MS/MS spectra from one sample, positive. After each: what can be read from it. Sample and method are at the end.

dict(spectrumId=1, z="1+", precursorMz=429.2710, peakList=[(70.065, 999, "C4H8N+"), (86.096, 268, "C5H12N+"), (429.270, 203, "C20H37N4O6+ precursor"), (199.108, 173, "C9H15N2O3+"), (181.097, 170, "C9H13N2O2+"), (171.113, 136, "C8H15N2O2+"), (187.144, 129, "C9H19N2O2+"), (231.170, 87, "C11H23N2O3+ (C9H14N2O3 lost)"), (312.191, 81, "C15H26N3O4+ (C5H11NO2 lost)"), (294.181, 74, "C15H24N3O3+ (C5H13NO3 lost)"), (111.047, 43), (72.081, 40), (148.028, 38), (84.081, 37), (58.996, 34)])
Result: C20H37N4O6+; most likely C20H36N4O6 as [M+H]+. No structure assigned. This scan alone may not settle the call. Retention 3.9 min.

dict(spectrumId=2, precursorMz=694.4135, peakList=[(70.065, 999, "C4H8N+"), (694.413, 226, "C33H56N7O9+ precursor"), (72.081, 169, "C4H10N+"), (498.289, 161, "C18H40N7O9+ (C15H16 lost)"), (98.060, 125, "C5H8NO+"), (86.097, 112, "C5H12N+"), (84.081, 89, "C5H10N+"), (126.055, 83, "C6H8NO2+"), (595.345, 72, "C28H47N6O8+ (C5H9NO lost)"), (183.150, 61, "C10H19N2O+"), (169.133, 57, "C9H17N2O+"), (129.102, 50, "C6H13N2O+"), (678.592, 43), (110.072, 43, "C5H8N3+"), (167.118, 40, "C9H15N2O+"), (545.325, 38), (84.044, 38), (197.129, 36), (363.704, 35), (74.060, 34), (561.319, 34), (199.151, 33), (211.144, 32), (479.390, 32), (191.051, 31)])
Result: Ion formula probably C33H56N7O9+. Retention 3.9 min.

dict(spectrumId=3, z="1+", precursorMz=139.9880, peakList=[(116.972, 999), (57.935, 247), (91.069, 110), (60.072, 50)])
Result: Reads as inorganic or metal-containing ion. Retention 4.0 min.

dict(spectrumId=4, z="1+", precursorMz=432.2802, peakList=[(89.060, 999, "C4H9O2+"), (133.086, 584, "C6H13O3+"), (415.253, 290, "C18H39O10+ (NH3 lost)"), (177.112, 220, "C8H17O4+"), (87.044, 49, "C4H7O2+"), (221.138, 44, "C10H21O5+"), (107.070, 31)])
Result: Likely Nonaethylene glycol, OCCOCCOCCOCCOCCOCCOCCOCCOCCO (C18H38O10, [M+NH4]+). Class: Organooxygen compounds. Retention 4.0 min.
Candidates for C18H38O10 [M+NH4]+, with the chance of each: 88% Nonaethylene glycol, OCCOCCOCCOCCOCCOCCOCCOCCOCCO; 12% something else

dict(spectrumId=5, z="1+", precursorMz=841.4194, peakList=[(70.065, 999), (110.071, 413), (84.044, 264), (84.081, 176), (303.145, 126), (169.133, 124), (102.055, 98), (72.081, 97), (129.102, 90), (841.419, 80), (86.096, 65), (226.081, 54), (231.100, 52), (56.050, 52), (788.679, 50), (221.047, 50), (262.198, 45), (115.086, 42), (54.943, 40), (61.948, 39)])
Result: Fragments with one fitting formula: 169.133 C9H17N2O+, 129.102 C6H13N2O+, 110.071 C5H8N3+, 102.055 C4H8NO2+, 86.096 C5H12N+, 84.081 C5H10N+, 84.044 C4H6NO+, 72.081 C4H10N+, 70.065 C4H8N+, 56.050 C3H6N+. Possible markers: 110.071 (histidine immonium), 84.081 (lysine or pipecolate immonium), 84.044 (glutamate or glutamine fragment). No formula scored well. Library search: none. Retention 4.0 min.

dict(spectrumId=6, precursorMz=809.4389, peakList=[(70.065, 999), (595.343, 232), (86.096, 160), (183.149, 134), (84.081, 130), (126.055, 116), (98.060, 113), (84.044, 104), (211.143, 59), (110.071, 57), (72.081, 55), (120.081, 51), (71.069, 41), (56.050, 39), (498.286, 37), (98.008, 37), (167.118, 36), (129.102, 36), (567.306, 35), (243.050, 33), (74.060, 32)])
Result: Fragments with one fitting formula: 126.055 C6H8NO2+, 120.081 C8H10N+, 110.071 C5H8N3+, 98.060 C5H8NO+, 86.096 C5H12N+, 84.081 C5H10N+, 84.044 C4H6NO+, 72.081 C4H10N+, 70.065 C4H8N+. Possible markers: 86.096 (leucine or isoleucine immonium), 70.065 (proline immonium). No formula scored well. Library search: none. Retention 4.0 min.

dict(spectrumId=7, precursorMz=132.1020, peakList=[(86.096, 999, "C5H12N+ (CH2O2 lost)"), (72.044, 591, "C3H6NO+ (C3H8O lost)"), (69.070, 39), (97.009, 30)])
Result: Tentatively Leucine, CC(C)CC(N)C(=O)O or a related isomer (C6H13NO2, [M+H]+). Class: Carboxylic acids and derivatives. Retention 4.1 min.
Candidates for C6H13NO2 [M+H]+, with the chance of each: 68% Leucine, CC(C)CC(N)C(=O)O; 4% Isoleucine, CCC(C)C(N)C(=O)O; 28% something else

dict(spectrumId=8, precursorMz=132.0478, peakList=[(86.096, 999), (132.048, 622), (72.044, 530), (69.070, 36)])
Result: Fragments with one fitting formula: 72.044 C3H6NO+. No formula scored well. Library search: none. Retention 4.1 min.

dict(spectrumId=9, z="1+", precursorMz=276.1261, peakList=[(276.126, 999, "C12H22NO4S+ precursor"), (212.110, 236, "C11H18NOS+ (CH2O2 + H2O lost)"), (230.120, 206, "C11H20NO2S+ (CH2O2 lost)"), (154.122, 185, "C9H16NO+ (C3H6O3S lost)"), (132.011, 173, "C4H6NO2S+ (C8H16O2 lost)"), (97.011, 155, "C5H5S+ (C7H17NO4 lost)"), (56.050, 154, "C3H6N+"), (93.070, 144, "C7H9+ (C5H13NO4S lost)"), (258.115, 126, "C12H20NO3S+ (H2O lost)"), (58.995, 119, "C2H3S+"), (86.006, 113, "C3H4NS+ (C9H18O4 lost)"), (67.054, 96, "C5H7+"), (86.990, 87, "C3H3OS+ (C9H19NO3 lost)"), (91.054, 86, "C7H7+ (C5H15NO4S lost)"), (109.101, 85, "C8H13+ (C4H9NO4S lost)"), (81.070, 81, "C6H9+ (C6H13NO4S lost)"), (195.084, 78, "C11H15OS+ (CH7NO3 lost)"), (259.099, 73, "C12H19O4S+ (NH3 lost)"), (69.070, 72, "C5H9+"), (172.133, 72, "C9H18NO2+ (C3H4O2S lost)"), (137.096, 70, "C9H13O+ (C3H9NO3S lost)"), (79.054, 64, "C6H7+ (C6H15NO4S lost)"), (107.086, 64, "C8H11+ (C4H11NO4S lost)"), (76.021, 59, "C2H6NS+"), (95.085, 46, "C7H11+ (C5H11NO4S lost)"), (105.000, 46, "C3H5O2S+ (C9H17NO2 lost)"), (119.085, 39, "C9H11+ (C3H11NO4S lost)"), (173.117, 38, "C9H17O3+ (C3H5NOS lost)"), (91.061, 35)])
Result: [M+H]+ of C12H21NO4S; best candidate, uncertain: 2-(7-carboxyheptyl)-1,3-thiazolidine-4-carboxylic acid, O=C(O)CCCCCCCC1NC(C(=O)O)CS1. Class: Carboxylic acids and derivatives. Retention 4.1 min.
Candidates for C12H21NO4S [M+H]+, with the chance of each: 67% 2-(7-carboxyheptyl)-1,3-thiazolidine-4-carboxylic acid, O=C(O)CCCCCCCC1NC(C(=O)O)CS1; 33% something else

dict(spectrumId=10, z="1+", precursorMz=518.2824, peakList=[(86.096, 999, "C5H12N+"), (199.071, 627, "C8H11N2O4+"), (274.102, 282, "C10H16N3O6+"), (359.189, 247), (88.039, 235, "C3H6NO2+"), (256.092, 219, "C10H14N3O5+"), (387.186, 215, "C16H27N4O7+ (C6H13NO2 lost)"), (143.118, 213, "C7H15N2O+"), (144.065, 119, "C6H10NO3+"), (69.070, 81, "C5H9+"), (112.039, 78, "C5H6NO2+"), (189.088, 73), (84.044, 64, "C4H6NO+"), (217.080, 60), (231.122, 57, "C11H19O5+"), (322.695, 56), (130.089, 47), (56.933, 44), (63.959, 42), (53.897, 36)])
Result: C22H40N5O9+; most likely C22H39N5O9 as [M+H]+. No structure assigned. Retention 4.1 min.

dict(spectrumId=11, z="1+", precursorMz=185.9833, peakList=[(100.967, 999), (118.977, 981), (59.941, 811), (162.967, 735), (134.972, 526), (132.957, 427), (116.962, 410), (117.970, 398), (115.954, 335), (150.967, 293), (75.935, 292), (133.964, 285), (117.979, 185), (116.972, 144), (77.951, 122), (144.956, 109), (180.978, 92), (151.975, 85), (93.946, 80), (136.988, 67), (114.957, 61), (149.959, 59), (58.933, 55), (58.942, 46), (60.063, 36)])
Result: Reads as inorganic or metal-containing ion. Retention 4.1 min.

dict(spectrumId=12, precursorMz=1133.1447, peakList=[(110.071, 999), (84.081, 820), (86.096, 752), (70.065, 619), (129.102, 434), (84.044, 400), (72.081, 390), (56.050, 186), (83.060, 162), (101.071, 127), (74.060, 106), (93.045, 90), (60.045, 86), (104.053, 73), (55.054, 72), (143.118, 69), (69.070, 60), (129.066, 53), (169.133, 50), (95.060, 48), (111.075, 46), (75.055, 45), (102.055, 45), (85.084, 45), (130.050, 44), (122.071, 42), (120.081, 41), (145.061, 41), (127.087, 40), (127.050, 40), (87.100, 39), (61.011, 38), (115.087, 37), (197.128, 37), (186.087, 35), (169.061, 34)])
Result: Fragments with one fitting formula: 143.118 C7H15N2O+, 129.102 C6H13N2O+, 129.066 C5H9N2O2+, 110.071 C5H8N3+, 101.071 C4H9N2O+, 93.045 C5H5N2+, 86.096 C5H12N+, 84.081 C5H10N+, 84.044 C4H6NO+, 83.060 C4H7N2+, 74.060 C3H8NO+, 72.081 C4H10N+, 70.065 C4H8N+, 69.070 C5H9+, 60.045 C2H6NO+, 56.050 C3H6N+, 55.054 C4H7+. Possible markers: 110.071 (histidine immonium), 86.096 (leucine or isoleucine immonium), 84.081 (lysine or pipecolate immonium). No formula scored well. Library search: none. Retention 4.1 min.

dict(spectrumId=13, precursorMz=882.4344, peakList=[(70.065, 999, "C4H8N+"), (110.071, 816, "C5H8N3+"), (84.081, 796, "C5H10N+"), (86.096, 724, "C5H12N+"), (72.081, 555, "C4H10N+"), (84.044, 428, "C4H6NO+"), (129.102, 421, "C6H13N2O+"), (56.050, 229, "C3H6N+"), (83.060, 148, "C4H7N2+"), (55.054, 140, "C4H7+"), (74.060, 131, "C3H8NO+"), (101.071, 117, "C4H9N2O+"), (60.044, 106, "C2H6NO+"), (93.045, 95, "C5H5N2+"), (87.055, 77, "C3H7N2O+"), (102.055, 71, "C4H8NO2+"), (120.081, 63, "C8H10N+"), (69.070, 60, "C5H9+"), (143.117, 58, "C7H15N2O+"), (129.066, 58, "C5H9N2O2+"), (87.100, 52), (173.129, 49, "C8H17N2O2+"), (85.084, 48), (115.086, 47, "C5H11N2O+"), (130.050, 46, "C5H8NO3+"), (75.055, 45, "C2H7N2O+"), (127.087, 42, "C6H11N2O+"), (104.053, 40), (95.060, 40), (155.081, 38), (197.129, 36), (186.087, 36), (117.066, 36), (111.074, 36), (122.071, 36), (136.075, 35)])
Result: Ion formula probably C42H60N9O12+. This ion alone may not settle the call. Retention 4.1 min.

dict(spectrumId=14, precursorMz=991.6754, peakList=[(110.071, 999), (84.081, 920, "C5H10N+"), (86.096, 763, "C5H12N+"), (70.065, 753, "C4H8N+"), (72.081, 503, "C4H10N+"), (129.102, 460, "C6H13N2O+"), (84.044, 446, "C4H6NO+"), (56.050, 210, "C3H6N+"), (74.060, 170, "C3H8NO+"), (83.060, 169, "C4H7N2+"), (55.054, 115, "C4H7+"), (101.071, 114, "C4H9N2O+"), (93.045, 102, "C5H5N2+"), (60.045, 97, "C2H6NO+"), (102.055, 65, "C4H8NO2+"), (104.053, 65), (69.070, 64, "C5H9+"), (143.118, 63, "C7H15N2O+"), (169.133, 61, "C9H17N2O+"), (85.084, 60), (95.060, 55, "C5H7N2+"), (130.050, 55, "C5H8NO3+"), (122.071, 52), (145.061, 49, "C5H9N2O3+"), (75.055, 48, "C2H7N2O+"), (147.077, 47, "C5H11N2O3+"), (111.075, 46), (87.055, 46, "C3H7N2O+"), (186.087, 46), (173.129, 46, "C8H17N2O2+"), (87.100, 44), (130.106, 43), (127.050, 43, "C5H7N2O2+"), (141.066, 43, "C6H9N2O2+"), (186.124, 41), (112.087, 40)])
Result: Ion formula probably C48H101N2O14P2+. The call may need more than this one scan. Retention 4.1 min.

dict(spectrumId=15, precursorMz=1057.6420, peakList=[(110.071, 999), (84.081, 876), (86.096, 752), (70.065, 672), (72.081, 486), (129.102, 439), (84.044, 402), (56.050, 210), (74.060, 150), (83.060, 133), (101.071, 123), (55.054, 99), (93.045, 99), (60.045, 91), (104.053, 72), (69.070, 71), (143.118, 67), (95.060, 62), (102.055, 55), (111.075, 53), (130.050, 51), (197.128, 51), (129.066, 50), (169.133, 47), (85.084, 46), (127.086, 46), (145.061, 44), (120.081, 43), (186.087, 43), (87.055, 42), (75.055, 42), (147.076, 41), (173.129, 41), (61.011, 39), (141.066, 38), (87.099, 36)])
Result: Fragments with one fitting formula: 143.118 C7H15N2O+, 130.050 C5H8NO3+, 129.102 C6H13N2O+, 129.066 C5H9N2O2+, 110.071 C5H8N3+, 102.055 C4H8NO2+, 101.071 C4H9N2O+, 95.060 C5H7N2+, 93.045 C5H5N2+, 86.096 C5H12N+, 84.081 C5H10N+, 84.044 C4H6NO+, 83.060 C4H7N2+, 74.060 C3H8NO+, 72.081 C4H10N+, 70.065 C4H8N+, 69.070 C5H9+, 60.045 C2H6NO+, 56.050 C3H6N+, 55.054 C4H7+. Possible markers: 110.071 (histidine immonium), 86.096 (leucine or isoleucine immonium), 84.081 (lysine or pipecolate immonium). No formula scored well. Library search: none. Retention 4.1 min.

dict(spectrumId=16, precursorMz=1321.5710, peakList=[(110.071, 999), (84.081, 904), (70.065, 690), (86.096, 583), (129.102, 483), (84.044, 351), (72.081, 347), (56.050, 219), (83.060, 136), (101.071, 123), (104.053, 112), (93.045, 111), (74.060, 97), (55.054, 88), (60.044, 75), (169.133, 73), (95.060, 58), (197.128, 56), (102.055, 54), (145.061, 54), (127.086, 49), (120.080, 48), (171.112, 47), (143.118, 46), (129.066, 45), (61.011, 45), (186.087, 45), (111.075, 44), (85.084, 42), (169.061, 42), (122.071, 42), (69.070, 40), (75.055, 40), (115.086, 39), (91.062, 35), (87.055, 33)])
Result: Fragments with one fitting formula: 145.061 C5H9N2O3+, 129.102 C6H13N2O+, 110.071 C5H8N3+, 102.055 C4H8NO2+, 101.071 C4H9N2O+, 95.060 C5H7N2+, 93.045 C5H5N2+, 86.096 C5H12N+, 84.081 C5H10N+, 84.044 C4H6NO+, 83.060 C4H7N2+, 74.060 C3H8NO+, 72.081 C4H10N+, 70.065 C4H8N+, 60.044 C2H6NO+, 56.050 C3H6N+, 55.054 C4H7+. Possible markers: 110.071 (histidine immonium), 86.096 (leucine or isoleucine immonium), 84.081 (lysine or pipecolate immonium). No formula scored well. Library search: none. Retention 4.1 min.

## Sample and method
Species: Mus musculus
MS platform: Q Exactive
Study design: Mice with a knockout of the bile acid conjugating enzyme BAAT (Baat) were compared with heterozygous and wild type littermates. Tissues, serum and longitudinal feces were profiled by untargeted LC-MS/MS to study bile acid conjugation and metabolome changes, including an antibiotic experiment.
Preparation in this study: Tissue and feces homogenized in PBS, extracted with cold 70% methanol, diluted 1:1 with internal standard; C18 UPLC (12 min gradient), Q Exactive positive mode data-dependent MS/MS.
Genotype: wild type
Extract: 70% methanol
Material: feces
Project: BAAT knockout mouse metabolome
Repository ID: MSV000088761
